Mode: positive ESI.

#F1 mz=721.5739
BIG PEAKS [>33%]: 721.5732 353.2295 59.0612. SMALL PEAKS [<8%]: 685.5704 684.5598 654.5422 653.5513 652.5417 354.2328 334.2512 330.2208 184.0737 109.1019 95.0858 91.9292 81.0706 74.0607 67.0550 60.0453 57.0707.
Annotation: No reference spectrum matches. Ranked ion formulas (unconfirmed): C42H77N2O7+ (score 0.09, explains 93%). By mass alone: 60.0453 C2H6NO+, 59.0612 C2H7N2+. RT = 10.7 min

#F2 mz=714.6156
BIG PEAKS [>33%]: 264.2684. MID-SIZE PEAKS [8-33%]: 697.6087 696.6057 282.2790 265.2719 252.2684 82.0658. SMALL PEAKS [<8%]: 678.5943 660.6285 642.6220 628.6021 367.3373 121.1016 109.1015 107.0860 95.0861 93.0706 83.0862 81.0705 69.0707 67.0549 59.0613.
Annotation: Tentative composition C46H81O5+. The selected precursor is its M+1 isotope peak. RT = 10.8 min

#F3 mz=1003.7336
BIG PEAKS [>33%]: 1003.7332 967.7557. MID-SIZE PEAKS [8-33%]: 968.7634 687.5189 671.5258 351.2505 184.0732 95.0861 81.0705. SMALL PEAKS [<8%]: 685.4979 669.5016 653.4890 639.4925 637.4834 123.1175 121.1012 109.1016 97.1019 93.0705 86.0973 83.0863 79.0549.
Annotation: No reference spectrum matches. Formula: undetermined. By mass alone: 123.1175 C9H15+, 121.1012 C9H13+, 109.1016 C8H13+, 97.1019 C7H13+, 95.0861 C7H11+, 93.0705 C7H9+, 86.0973 C5H12N+, 83.0863 C6H11+, 81.0705 C6H9+, 79.0549 C6H7+. RT = 10.8 min

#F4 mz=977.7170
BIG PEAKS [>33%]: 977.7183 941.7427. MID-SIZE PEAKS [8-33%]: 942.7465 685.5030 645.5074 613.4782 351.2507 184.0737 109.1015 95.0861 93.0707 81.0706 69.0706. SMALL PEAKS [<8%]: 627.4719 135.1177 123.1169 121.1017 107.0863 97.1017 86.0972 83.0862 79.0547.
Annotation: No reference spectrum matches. Formula: undetermined. Losses from the precursor: HCl to 941.7427. By mass alone: 135.1177 C10H15+, 123.1169 C9H15+, 121.1017 C9H13+, 109.1015 C8H13+, 107.0863 C8H11+, 97.1017 C7H13+, 95.0861 C7H11+, 93.0707 C7H9+, 86.0972 C5H12N+, 83.0862 C6H11+, 81.0706 C6H9+, 79.0547 C6H7+, 69.0706 C5H9+. RT = 10.8 min

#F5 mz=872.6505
BIG PEAKS [>33%]: 872.6515 [C50H92NNaO7P+ (precursor)] 813.5750 [C47H83NaO7P+ (C3H9N lost)] 184.0733 146.9819 [C2H5NaO4P+] 86.0970 [C5H12N+]. MID-SIZE PEAKS [8-33%]: 814.5795 689.5886 125.0001 111.1171 [C8H15+] 97.1017 [C7H13+] 95.0861 [C7H11+] 93.0705 [C7H9+] 88.1126 [C5H14N+] 85.1017 [C6H13+] 83.0862 [C6H11+] 81.0706 [C6H9+] 71.0863 [C5H11+] 71.0737 69.0707 [C5H9+] 67.0550 [C5H7+]. SMALL PEAKS [<8%]: 361.2733 91.9294.
Annotation: Tentative composition C50H92NNaO7P+. Another ion of the same compound would help confirm this. RT = 10.8 min

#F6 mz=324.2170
BIG PEAKS [>33%]: 149.0234 [C8H5O3+]. MID-SIZE PEAKS [8-33%]: 205.0857. SMALL PEAKS [<8%]: 150.0269 57.0707.
Annotation: Tentatively 2-O-(3-methylbutyl) 1-O-pentyl benzene-1,2-dicarboxylate, CCCCCOC(=O)c1ccccc1C(=O)OCCC(C)C or a related isomer (C18H26O4, [M+NH4]+). RT = 10.8 min

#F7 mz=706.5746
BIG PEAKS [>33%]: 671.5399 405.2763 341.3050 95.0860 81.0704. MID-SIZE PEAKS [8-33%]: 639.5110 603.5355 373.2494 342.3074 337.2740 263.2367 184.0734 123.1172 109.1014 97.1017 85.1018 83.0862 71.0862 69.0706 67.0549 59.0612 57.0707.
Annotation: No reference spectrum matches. Ranked ion formulas (unconfirmed): C39H81NO7P+ (score 0.50, explains 96%). Top candidate: [M+H]+ of C39H80NO7P. Under C39H81NO7P+: main product ions: 671.5399 C39H76O6P+, 639.5110 C38H72O5P+, 603.5355 C39H71O4+, 405.2763 C21H42O5P+, 373.2494 C20H38O4P+, 341.3050 C21H41O3+, 337.2740 C21H37O3+, 263.2367 C18H31O+, 123.1172 C9H15+, 109.1014 C8H13+, 97.1017 C7H13+, 95.0860 C7H11+, 85.1018 C6H13+, 83.0862 C6H11+, 81.0704 C6H9+, 71.0862 C5H11+, 69.0706 C5H9+, 67.0549 C5H7+, 57.0707 C4H9+. Losses from the precursor: H2O + NH3 to 671.5399. RT = 10.8 min

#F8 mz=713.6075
BIG PEAKS [>33%]: 385.3464 [C27H45O+] 367.3356 [C27H43+] 279.2317 [C18H31O2+] 95.0860 [C7H11+] 81.0705 [C6H9+]. MID-SIZE PEAKS [8-33%]: 368.3397 311.2572 [C19H35O3+] 173.1325 [C13H17+] 159.1167 [C12H15+] 147.1168 [C11H15+] 145.1009 [C11H13+] 133.1015 [C10H13+] 119.0858 [C9H11+] 109.1015 [C8H13+] 107.0861 [C8H11+] 105.0702 [C8H9+] 97.1018 [C7H13+] 93.0704 [C7H9+] 83.0861 [C6H11+] 69.0706 [C5H9+] 67.0550 [C5H7+] 59.0612.
Annotation: Tentative composition C46H81O5+. RT = 10.8 min

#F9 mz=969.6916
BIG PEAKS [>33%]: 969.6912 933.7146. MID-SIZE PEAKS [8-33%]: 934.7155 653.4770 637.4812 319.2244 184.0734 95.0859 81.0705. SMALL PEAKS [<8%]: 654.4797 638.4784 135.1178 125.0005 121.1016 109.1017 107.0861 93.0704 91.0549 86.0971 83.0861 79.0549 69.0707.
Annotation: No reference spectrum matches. Formula: undetermined. Losses from the precursor: HCl to 933.7146. By mass alone: 135.1178 C10H15+, 121.1016 C9H13+, 109.1017 C8H13+, 107.0861 C8H11+, 95.0859 C7H11+, 93.0704 C7H9+, 91.0549 C7H7+, 86.0971 C5H12N+, 83.0861 C6H11+, 81.0705 C6H9+, 79.0549 C6H7+, 69.0707 C5H9+. RT = 10.8 min

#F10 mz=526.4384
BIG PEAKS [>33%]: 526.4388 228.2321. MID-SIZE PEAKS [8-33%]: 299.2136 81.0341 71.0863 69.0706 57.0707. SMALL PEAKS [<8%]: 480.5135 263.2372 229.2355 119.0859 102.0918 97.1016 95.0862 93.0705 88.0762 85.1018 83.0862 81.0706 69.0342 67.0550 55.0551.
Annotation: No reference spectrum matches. Ranked ion formulas (unconfirmed): C31H61NO3P+ (score 0.10, explains 92%). By mass alone: 97.1016 C7H13+, 95.0862 C7H11+, 88.0762 C4H10NO+, 85.1018 C6H13+, 83.0862 C6H11+, 81.0706 C6H9+, 71.0863 C5H11+, 69.0706 C5H9+, 69.0342 C4H5O+, 57.0707 C4H9+. RT = 10.8 min

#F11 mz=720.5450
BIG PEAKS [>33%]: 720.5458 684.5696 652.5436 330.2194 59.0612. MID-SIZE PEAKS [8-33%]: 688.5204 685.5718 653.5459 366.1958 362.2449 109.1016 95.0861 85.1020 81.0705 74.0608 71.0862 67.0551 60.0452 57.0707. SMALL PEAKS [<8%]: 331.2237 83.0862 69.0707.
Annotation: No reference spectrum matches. Formula: undetermined. Losses from the precursor: CH4O to 688.5204, HCl to 684.5696. By mass alone: 109.1016 C8H13+, 95.0861 C7H11+, 85.1020 C6H13+, 83.0862 C6H11+, 81.0705 C6H9+, 74.0608 C3H8NO+, 71.0862 C5H11+, 69.0707 C5H9+, 67.0551 C5H7+, 60.0452 C2H6NO+, 59.0612 C2H7N2+, 57.0707 C4H9+. RT = 10.8 min

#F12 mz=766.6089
BIG PEAKS [>33%]: 722.5444 [C40H78NNaO6P+ (C3H8 lost)] 721.5464 720.5449 653.5461 652.5425 403.3117 367.3347 330.2192 279.2320 102.1282 [C6H16N+] 95.0860 [C7H11+] 88.1126 [C5H14N+] 81.0705 [C6H9+] 59.0612 57.0707 [C4H9+]. MID-SIZE PEAKS [8-33%]: 684.5671 297.2441 [C18H33O3+] 159.1177 [C12H15+] 109.1014 [C8H13+] 71.0862 [C5H11+] 67.0549 [C5H7+] 60.0452 [C2H6NO+].
Annotation: Tentative composition C43H86NNaO6P+. Another ion of the same compound would help confirm this. RT = 10.9 min

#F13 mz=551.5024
BIG PEAKS [>33%]: 551.5034 [C35H67O4+ (precursor)] 71.0862 [C5H11+]. MID-SIZE PEAKS [8-33%]: 109.1017 [C8H13+] 95.0860 [C7H11+] 85.1018 [C6H13+] 83.0862 [C6H11+] 81.0705 [C6H9+] 69.0706 [C5H9+] 67.0548 [C5H7+] 57.0707 [C4H9+]. SMALL PEAKS [<8%]: 542.8849 296.3307 239.2372 [C16H31O+] 123.1175 [C9H15+] 111.1175 [C8H15+] 110.0988 97.1017 [C7H13+] 91.9286 61.0054 59.0612 55.0550 [C4H7+].
Annotation: Tentative composition C35H67O4+. RT = 10.9 min

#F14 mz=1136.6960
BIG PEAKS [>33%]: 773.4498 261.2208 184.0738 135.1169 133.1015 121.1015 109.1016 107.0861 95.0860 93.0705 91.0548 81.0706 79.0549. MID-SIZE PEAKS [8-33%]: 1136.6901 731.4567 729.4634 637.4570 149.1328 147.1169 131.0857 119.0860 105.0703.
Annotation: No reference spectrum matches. Formula: undetermined. By mass alone: 149.1328 C11H17+, 147.1169 C11H15+, 135.1169 C10H15+, 133.1015 C10H13+, 131.0857 C10H11+, 121.1015 C9H13+, 119.0860 C9H11+, 109.1016 C8H13+, 107.0861 C8H11+, 105.0703 C8H9+, 95.0860 C7H11+, 93.0705 C7H9+, 91.0548 C7H7+, 81.0706 C6H9+, 79.0549 C6H7+. Possible markers: 91.0548 (benzyl or tropylium). RT = 10.9 min

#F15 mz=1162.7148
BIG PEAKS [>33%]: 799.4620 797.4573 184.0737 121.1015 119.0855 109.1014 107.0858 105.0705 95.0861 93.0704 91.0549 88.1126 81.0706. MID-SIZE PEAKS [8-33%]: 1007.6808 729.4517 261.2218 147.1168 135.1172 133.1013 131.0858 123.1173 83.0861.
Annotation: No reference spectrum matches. Formula: undetermined. By mass alone: 147.1168 C11H15+, 135.1172 C10H15+, 133.1013 C10H13+, 131.0858 C10H11+, 123.1173 C9H15+, 121.1015 C9H13+, 119.0855 C9H11+, 109.1014 C8H13+, 107.0858 C8H11+, 105.0705 C8H9+, 95.0861 C7H11+, 93.0704 C7H9+, 91.0549 C7H7+, 88.1126 C5H14N+, 83.0861 C6H11+, 81.0706 C6H9+. Possible markers: 91.0549 (benzyl or tropylium). RT = 10.9 min

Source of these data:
Source: Homo sapiens
Study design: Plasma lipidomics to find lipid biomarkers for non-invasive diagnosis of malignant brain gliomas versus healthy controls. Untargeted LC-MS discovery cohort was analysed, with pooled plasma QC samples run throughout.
Extract: chloroform/methanol (2:1)
Material: plasma
Data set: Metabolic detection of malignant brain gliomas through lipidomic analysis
Tags: Malignant brain gliomas, Lipidomics
MassIVE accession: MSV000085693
